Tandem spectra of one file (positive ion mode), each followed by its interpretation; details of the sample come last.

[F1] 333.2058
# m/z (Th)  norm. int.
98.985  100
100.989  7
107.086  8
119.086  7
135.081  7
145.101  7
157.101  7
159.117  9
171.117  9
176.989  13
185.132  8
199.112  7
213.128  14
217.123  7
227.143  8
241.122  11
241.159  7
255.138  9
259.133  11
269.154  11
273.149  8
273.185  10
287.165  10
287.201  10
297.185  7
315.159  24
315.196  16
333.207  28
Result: Composition C20H29O4+; not identified further. RT = 9.3 min

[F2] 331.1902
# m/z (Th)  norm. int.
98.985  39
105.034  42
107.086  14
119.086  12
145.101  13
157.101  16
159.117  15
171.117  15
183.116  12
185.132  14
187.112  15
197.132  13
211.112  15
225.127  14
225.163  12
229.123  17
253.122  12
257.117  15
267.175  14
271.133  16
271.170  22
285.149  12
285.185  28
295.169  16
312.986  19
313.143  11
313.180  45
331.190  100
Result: Composition C20H27O4+; not identified further. (p = 1.00). RT = 9.4 min.
Peak assignments: 331.190 C20H27O4+ precursor | 295.169 C20H23O2+ (2 H2O lost) | 285.185 C19H25O2+ (CH2O2 lost) | 285.149 C18H21O3+ (C2H6O lost) | 271.170 C18H23O2+ (C2H4O2 lost) | 271.133 C17H19O3+ (C3H8O lost) | 267.175 C19H23O+ (CH2O2 + H2O lost) | 229.123 C15H17O2+ | 197.132 C15H17+ | 187.112 C13H15O+ | 185.132 C14H17+ | 171.117 C13H15+ | 159.117 C12H15+ | 119.086 C9H11+ | 107.086 C8H11+ | 105.034 C7H5O+

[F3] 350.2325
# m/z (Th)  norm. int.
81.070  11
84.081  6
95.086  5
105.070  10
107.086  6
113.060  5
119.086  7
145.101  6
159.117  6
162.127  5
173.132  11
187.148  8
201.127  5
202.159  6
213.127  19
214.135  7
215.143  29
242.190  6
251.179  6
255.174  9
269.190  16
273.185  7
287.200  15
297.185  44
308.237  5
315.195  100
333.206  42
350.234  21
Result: Ion C20H32NO4+, likely [M+NH4]+ of C20H28O4; structure open. RT = 9.5 min

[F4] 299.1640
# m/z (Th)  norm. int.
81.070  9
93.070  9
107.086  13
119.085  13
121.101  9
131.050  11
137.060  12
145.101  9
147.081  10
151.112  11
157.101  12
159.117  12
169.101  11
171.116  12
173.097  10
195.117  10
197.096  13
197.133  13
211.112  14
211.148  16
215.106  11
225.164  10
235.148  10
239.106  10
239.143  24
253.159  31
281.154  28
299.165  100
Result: Composition C19H23O3+; not identified further. (p = 1.00). RT = 9.5 min.
Peak assignments: 299.165 C19H23O3+ precursor | 281.154 C19H21O2+ (H2O lost) | 239.143 C17H19O+ (C2H4O2 lost) | 235.148 C18H19+ (CH2O2 + H2O lost) | 211.148 C16H19+ (C3H4O3 lost) | 211.112 C15H15O+ (C4H8O2 lost) | 197.133 C15H17+ | 197.096 C14H13O+ | 195.117 C15H15+ | 169.101 C13H13+ | 159.117 C12H15+ | 151.112 C10H15O+ | 147.081 C10H11O+ | 137.060 C8H9O2+ | 131.050 C9H7O+ | 121.101 C9H13+ | 119.085 C9H11+ | 107.086 C8H11+ | 93.070 C7H9+ | 81.070 C6H9+

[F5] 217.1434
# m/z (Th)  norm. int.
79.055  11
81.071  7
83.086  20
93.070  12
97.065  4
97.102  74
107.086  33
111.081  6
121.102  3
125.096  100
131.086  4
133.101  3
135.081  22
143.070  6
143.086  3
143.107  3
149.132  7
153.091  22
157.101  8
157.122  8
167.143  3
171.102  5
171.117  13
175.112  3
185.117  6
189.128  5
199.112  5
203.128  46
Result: Likely Dimethyl azelate, COC(=O)CCCCCCCC(=O)OC (C11H20O4, [M+H]+). Likely class: Fatty Acyls. (p = 0.70). RT = 9.2 min.
Candidates for C11H20O4 [M+H]+, with the chance of each: Dimethyl azelate, COC(=O)CCCCCCCC(=O)OC (0.70) | 10-Methoxy-10-oxodecanoic acid, COC(=O)CCCCCCCCC(=O)O (0.04) | not listed (0.26)
Peak assignments: 203.128 C10H19O4+ (CH2 lost) | 185.117 C10H17O3+ (CH4O lost) | 171.102 C9H15O3+ (C2H6O lost) | 157.122 C9H17O2+ (C2H4O2 lost) | 153.091 C9H13O2+ (C2H8O2 lost) | 143.070 C7H11O3+ (C4H10O lost) | 135.081 C9H11O+ (C2H10O3 lost) | 125.096 C8H13O+ (C3H8O3 lost) | 111.081 C7H11O+ | 107.086 C8H11+ | 97.102 C7H13+ | 93.070 C7H9+ | 83.086 C6H11+ | 81.071 C6H9+ | 79.055 C6H7+

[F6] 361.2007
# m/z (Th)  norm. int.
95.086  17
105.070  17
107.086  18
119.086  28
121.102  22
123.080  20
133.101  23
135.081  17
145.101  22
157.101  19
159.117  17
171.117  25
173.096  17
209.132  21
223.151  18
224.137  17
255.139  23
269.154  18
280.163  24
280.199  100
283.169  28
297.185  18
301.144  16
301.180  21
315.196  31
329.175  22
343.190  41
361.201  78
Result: Composition C21H29O5+; not identified further. (p = 0.99). RT = 9.4 min.
Peak assignments: 361.201 C21H29O5+ precursor | 329.175 C20H25O4+ (CH4O lost) | 315.196 C20H27O3+ (CH2O2 lost) | 301.180 C19H25O3+ (C2H4O2 lost) | 301.144 C18H21O4+ (C3H8O lost) | 297.185 C20H25O2+ (CH2O2 + H2O lost) | 283.169 C19H23O2+ (C2H6O3 lost) | 269.154 C18H21O2+ (C3H8O3 lost) | 255.139 C17H19O2+ | 171.117 C13H15+ | 159.117 C12H15+ | 135.081 C9H11O+ | 133.101 C10H13+ | 123.080 C8H11O+ | 121.102 C9H13+ | 119.086 C9H11+ | 107.086 C8H11+ | 105.070 C8H9+ | 95.086 C7H11+

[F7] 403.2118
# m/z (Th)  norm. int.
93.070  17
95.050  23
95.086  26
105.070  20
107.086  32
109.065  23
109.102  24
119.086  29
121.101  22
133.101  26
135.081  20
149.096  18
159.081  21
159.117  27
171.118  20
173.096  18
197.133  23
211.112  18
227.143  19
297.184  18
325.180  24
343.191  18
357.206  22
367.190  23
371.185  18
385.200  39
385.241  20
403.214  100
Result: Best ion formula, uncertain: C23H31O6+. (p = 0.84). RT = 9.5 min.
Peak assignments: 403.214 C23H31O6+ precursor | 367.190 C23H27O4+ (2 H2O lost) | 357.206 C22H29O4+ (CH2O2 lost) | 343.191 C21H27O4+ (C2H4O2 lost) | 325.180 C21H25O3+ (C2H6O3 lost) | 227.143 C16H19O+ | 211.112 C15H15O+ | 197.133 C15H17+ | 171.118 C13H15+ | 159.117 C12H15+ | 159.081 C11H11O+ | 149.096 C10H13O+ | 135.081 C9H11O+ | 133.101 C10H13+ | 121.101 C9H13+ | 119.086 C9H11+ | 109.102 C8H13+ | 109.065 C7H9O+ | 107.086 C8H11+ | 105.070 C8H9+ | 95.086 C7H11+ | 95.050 C6H7O+ | 93.070 C7H9+

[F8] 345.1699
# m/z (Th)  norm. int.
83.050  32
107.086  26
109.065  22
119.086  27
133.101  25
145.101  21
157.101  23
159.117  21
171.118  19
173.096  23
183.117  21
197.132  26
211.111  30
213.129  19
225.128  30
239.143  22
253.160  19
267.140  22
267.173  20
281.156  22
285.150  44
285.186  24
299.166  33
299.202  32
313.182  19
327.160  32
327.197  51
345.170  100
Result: Composition C20H25O5+; not identified further. (p = 1.00). RT = 9.5 min.
Peak assignments: 345.170 C20H25O5+ precursor | 327.160 C20H23O4+ (H2O lost) | 299.166 C19H23O3+ (CH2O2 lost) | 285.150 C18H21O3+ (C2H4O2 lost) | 281.156 C19H21O2+ (CH2O2 + H2O lost) | 267.140 C18H19O2+ (C2H6O3 lost) | 253.160 C18H21O+ (C2H4O4 lost) | 225.128 C16H17O+ | 213.129 C15H17O+ | 197.132 C15H17+ | 183.117 C14H15+ | 171.118 C13H15+ | 159.117 C12H15+ | 133.101 C10H13+ | 119.086 C9H11+ | 109.065 C7H9O+ | 107.086 C8H11+ | 83.050 C5H7O+

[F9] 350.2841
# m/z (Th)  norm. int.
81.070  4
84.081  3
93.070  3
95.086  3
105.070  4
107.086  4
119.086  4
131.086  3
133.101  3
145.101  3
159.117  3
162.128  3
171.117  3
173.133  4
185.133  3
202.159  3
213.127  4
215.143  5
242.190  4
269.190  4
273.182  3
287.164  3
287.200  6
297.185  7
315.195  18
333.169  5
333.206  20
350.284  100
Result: By mass alone: 173.133 C13H17+, 171.117 C13H15+, 162.128 C11H16N+, 159.117 C12H15+, 133.101 C10H13+, 131.086 C10H11+, 119.086 C9H11+, 107.086 C8H11+, 105.070 C8H9+, 95.086 C7H11+, 93.070 C7H9+, 84.081 C5H10N+, 81.070 C6H9+. RT = 9.5 min

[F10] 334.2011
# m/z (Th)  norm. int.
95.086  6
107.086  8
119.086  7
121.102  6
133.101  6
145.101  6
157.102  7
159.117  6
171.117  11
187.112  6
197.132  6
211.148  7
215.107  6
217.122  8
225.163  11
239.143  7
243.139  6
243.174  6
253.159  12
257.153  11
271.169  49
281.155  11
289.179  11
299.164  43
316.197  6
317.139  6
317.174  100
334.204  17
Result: Ion C19H28NO4+, likely [M+NH4]+ of C19H24O4; structure open. RT = 9.2 min

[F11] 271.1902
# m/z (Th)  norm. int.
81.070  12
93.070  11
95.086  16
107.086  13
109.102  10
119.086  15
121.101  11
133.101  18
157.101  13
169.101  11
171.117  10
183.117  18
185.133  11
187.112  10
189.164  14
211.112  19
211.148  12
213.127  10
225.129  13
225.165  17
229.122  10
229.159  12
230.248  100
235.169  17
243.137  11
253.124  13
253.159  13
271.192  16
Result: Composition C15H27O4+; not identified further. RT = 9.3 min

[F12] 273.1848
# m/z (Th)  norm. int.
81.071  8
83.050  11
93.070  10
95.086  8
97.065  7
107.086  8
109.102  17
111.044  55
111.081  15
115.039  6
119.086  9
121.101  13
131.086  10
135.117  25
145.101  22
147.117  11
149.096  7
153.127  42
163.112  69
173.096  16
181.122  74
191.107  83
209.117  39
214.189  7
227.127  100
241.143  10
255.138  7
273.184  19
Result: Composition C18H25O2+; not identified further. (p = 0.97). RT = 9.1 min.
Peak assignments: 273.184 C18H25O2+ precursor | 191.107 C12H15O2+ (C6H10 lost) | 181.122 C11H17O2+ (C7H8 lost) | 163.112 C11H15O+ | 153.127 C10H17O+ | 149.096 C10H13O+ | 147.117 C11H15+ | 135.117 C10H15+ | 131.086 C10H11+ | 121.101 C9H13+ | 119.086 C9H11+ | 111.081 C7H11O+ | 111.044 C6H7O2+ | 109.102 C8H13+ | 107.086 C8H11+ | 97.065 C6H9O+ | 95.086 C7H11+ | 93.070 C7H9+ | 83.050 C5H7O+ | 81.071 C6H9+

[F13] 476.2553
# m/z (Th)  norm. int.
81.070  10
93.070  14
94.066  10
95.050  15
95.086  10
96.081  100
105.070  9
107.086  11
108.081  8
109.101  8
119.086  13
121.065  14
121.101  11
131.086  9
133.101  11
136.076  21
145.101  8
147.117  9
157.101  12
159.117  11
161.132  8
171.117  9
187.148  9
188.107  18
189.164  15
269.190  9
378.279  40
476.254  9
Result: Mass differences fit H3PO4 to 378.279. By mass alone: 147.117 C11H15+, 133.101 C10H13+, 131.086 C10H11+, 121.101 C9H13+, 121.065 C8H9O+, 119.086 C9H11+, 109.101 C8H13+, 108.081 C7H10N+, 107.086 C8H11+, 105.070 C8H9+, 96.081 C6H10N+, 95.086 C7H11+, 95.050 C6H7O+, 94.066 C6H8N+, 93.070 C7H9+, 81.070 C6H9+. Ranked ion formulas (unconfirmed): C26H39NO5P+ (score 0.25, explains 96%). RT = 9.5 min

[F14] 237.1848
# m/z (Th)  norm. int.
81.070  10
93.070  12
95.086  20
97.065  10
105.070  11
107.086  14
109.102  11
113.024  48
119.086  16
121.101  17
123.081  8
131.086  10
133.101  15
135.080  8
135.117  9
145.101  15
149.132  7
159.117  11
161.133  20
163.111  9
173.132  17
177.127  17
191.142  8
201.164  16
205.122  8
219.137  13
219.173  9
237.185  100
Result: Composition C15H25O2+; not identified further. (p = 1.00). RT = 9.4 min.
Peak assignments: 237.185 C15H25O2+ precursor | 201.164 C15H21+ (2 H2O lost) | 177.127 C12H17O+ (C3H8O lost) | 173.132 C13H17+ (C2H8O2 lost) | 161.133 C12H17+ (C3H8O2 lost) | 159.117 C12H15+ (C3H10O2 lost) | 149.132 C11H17+ (C4H8O2 lost) | 135.117 C10H15+ | 135.080 C9H11O+ | 133.101 C10H13+ | 123.081 C8H11O+ | 121.101 C9H13+ | 119.086 C9H11+ | 109.102 C8H13+ | 107.086 C8H11+ | 105.070 C8H9+ | 97.065 C6H9O+ | 95.086 C7H11+ | 93.070 C7H9+ | 81.070 C6H9+

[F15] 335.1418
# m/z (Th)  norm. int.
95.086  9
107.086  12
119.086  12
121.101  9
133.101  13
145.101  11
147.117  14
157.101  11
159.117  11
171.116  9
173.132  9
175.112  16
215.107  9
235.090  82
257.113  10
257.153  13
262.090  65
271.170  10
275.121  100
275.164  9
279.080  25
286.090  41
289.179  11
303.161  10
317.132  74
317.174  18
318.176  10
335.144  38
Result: Mass differences fit H2O to 317.132, C4H8 to 279.080, C2H4O2 to 275.121. By mass alone: 173.132 C13H17+, 159.117 C12H15+, 147.117 C11H15+, 133.101 C10H13+, 121.101 C9H13+, 119.086 C9H11+, 107.086 C8H11+, 95.086 C7H11+. RT = 9.2 min

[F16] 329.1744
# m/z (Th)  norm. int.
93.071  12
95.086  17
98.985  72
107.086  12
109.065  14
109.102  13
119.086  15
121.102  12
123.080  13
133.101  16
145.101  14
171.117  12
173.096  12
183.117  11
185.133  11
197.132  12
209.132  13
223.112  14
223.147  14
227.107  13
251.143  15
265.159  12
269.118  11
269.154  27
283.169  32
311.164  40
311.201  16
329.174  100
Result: Composition C20H25O4+; not identified further. (p = 1.00). RT = 9.4 min.
Peak assignments: 329.174 C20H25O4+ precursor | 311.164 C20H23O3+ (H2O lost) | 283.169 C19H23O2+ (CH2O2 lost) | 269.154 C18H21O2+ (C2H4O2 lost) | 269.118 C17H17O3+ (C3H8O lost) | 265.159 C19H21O+ (CH2O2 + H2O lost) | 251.143 C18H19O+ (C2H6O3 lost) | 227.107 C15H15O2+ | 223.112 C16H15O+ | 209.132 C16H17+ | 185.133 C14H17+ | 183.117 C14H15+ | 171.117 C13H15+ | 133.101 C10H13+ | 123.080 C8H11O+ | 121.102 C9H13+ | 119.086 C9H11+ | 109.102 C8H13+ | 109.065 C7H9O+ | 107.086 C8H11+ | 95.086 C7H11+ | 93.071 C7H9+

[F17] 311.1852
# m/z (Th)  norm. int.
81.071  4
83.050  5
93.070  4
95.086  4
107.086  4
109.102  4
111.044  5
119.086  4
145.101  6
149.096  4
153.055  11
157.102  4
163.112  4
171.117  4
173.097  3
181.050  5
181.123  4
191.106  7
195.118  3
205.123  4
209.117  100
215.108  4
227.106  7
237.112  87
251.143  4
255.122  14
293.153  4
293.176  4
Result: Ion C17H27O5+, likely [M+H]+ of C17H26O5; structure open. (p = 0.80). RT = 9.2 min.
Peak assignments: 293.176 C17H25O4+ (H2O lost) | 209.117 C12H17O3+ | 181.050 C9H9O4+ | 153.055 C8H9O3+ | 111.044 C6H7O2+ | 109.102 C8H13+ | 95.086 C7H11+ | 83.050 C5H7O+ | 81.071 C6H9+

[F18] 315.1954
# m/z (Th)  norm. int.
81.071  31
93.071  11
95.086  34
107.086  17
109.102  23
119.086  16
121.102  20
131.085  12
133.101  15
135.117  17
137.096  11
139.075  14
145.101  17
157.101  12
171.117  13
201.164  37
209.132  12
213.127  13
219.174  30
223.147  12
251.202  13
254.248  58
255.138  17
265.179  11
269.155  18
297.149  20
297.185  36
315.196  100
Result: Composition C20H27O3+; not identified further. (p = 1.00). RT = 9.4 min.
Peak assignments: 315.196 C20H27O3+ precursor | 297.185 C20H25O2+ (H2O lost) | 269.155 C18H21O2+ (C2H6O lost) | 219.174 C15H23O+ (C5H4O2 lost) | 209.132 C16H17+ | 201.164 C15H21+ | 171.117 C13H15+ | 139.075 C8H11O2+ | 137.096 C9H13O+ | 135.117 C10H15+ | 133.101 C10H13+ | 131.085 C10H11+ | 121.102 C9H13+ | 119.086 C9H11+ | 109.102 C8H13+ | 107.086 C8H11+ | 95.086 C7H11+ | 93.071 C7H9+ | 81.071 C6H9+

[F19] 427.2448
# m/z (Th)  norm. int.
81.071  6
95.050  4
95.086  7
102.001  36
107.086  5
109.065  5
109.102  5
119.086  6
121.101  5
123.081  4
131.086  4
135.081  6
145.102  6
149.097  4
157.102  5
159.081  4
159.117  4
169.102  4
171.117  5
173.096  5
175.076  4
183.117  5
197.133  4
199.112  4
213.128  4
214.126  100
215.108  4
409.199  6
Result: Tentatively Octhilinone, CCCCCCCCn1sccc1=O (C11H19NOS, [2M+H]+). Another ion of the same compound would help confirm this. (p = 0.54). RT = 9.4 min.
Peak assignments: 215.108 C14H15O2+ | 214.126 C11H20NOS+ | 199.112 C14H15O+ | 183.117 C14H15+ | 171.117 C13H15+ | 159.081 C11H11O+ | 149.097 C10H13O+ | 135.081 C9H11O+ | 131.086 C10H11+ | 123.081 C8H11O+ | 121.101 C9H13+ | 119.086 C9H11+ | 109.102 C8H13+ | 109.065 C7H9O+ | 107.086 C8H11+ | 102.001 C3H4NOS+ | 95.086 C7H11+ | 95.050 C6H7O+ | 81.071 C6H9+

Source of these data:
Source given for the study: environmental samples
Instrument: Q Exactive
Study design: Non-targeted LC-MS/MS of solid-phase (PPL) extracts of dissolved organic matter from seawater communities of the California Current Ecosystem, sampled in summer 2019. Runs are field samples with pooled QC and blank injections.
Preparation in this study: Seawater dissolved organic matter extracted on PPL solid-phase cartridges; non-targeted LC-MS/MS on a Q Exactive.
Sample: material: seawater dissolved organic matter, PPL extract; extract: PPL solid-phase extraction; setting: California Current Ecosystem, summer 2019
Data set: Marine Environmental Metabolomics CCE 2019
